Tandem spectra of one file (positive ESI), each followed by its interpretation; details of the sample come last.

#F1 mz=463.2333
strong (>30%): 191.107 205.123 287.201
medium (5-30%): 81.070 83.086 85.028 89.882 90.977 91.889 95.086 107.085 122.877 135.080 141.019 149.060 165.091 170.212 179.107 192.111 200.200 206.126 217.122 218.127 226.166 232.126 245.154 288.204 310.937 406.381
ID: Neutral losses: C6H8O6 to 287.201. Tentative composition C25H35O8+. RT 339 s.

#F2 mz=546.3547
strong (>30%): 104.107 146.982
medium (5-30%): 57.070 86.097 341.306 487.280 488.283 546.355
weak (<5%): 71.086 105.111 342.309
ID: Likely formula C26H54NO7P ([M+Na]+, ion C26H54NNaO7P+). Class: Glycerophospholipids. RT 338 s.

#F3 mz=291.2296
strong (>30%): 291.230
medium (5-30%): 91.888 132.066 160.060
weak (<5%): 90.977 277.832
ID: Ion formula C17H32NaO2+; adduct and structure open. Another ion of the same compound would help confirm this. RT 338 s.

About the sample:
Species: Homo sapiens
MS platform: Q Exactive
Study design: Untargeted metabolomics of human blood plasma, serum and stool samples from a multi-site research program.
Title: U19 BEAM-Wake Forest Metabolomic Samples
Tags: Serum, Plasma, Fecal
Repository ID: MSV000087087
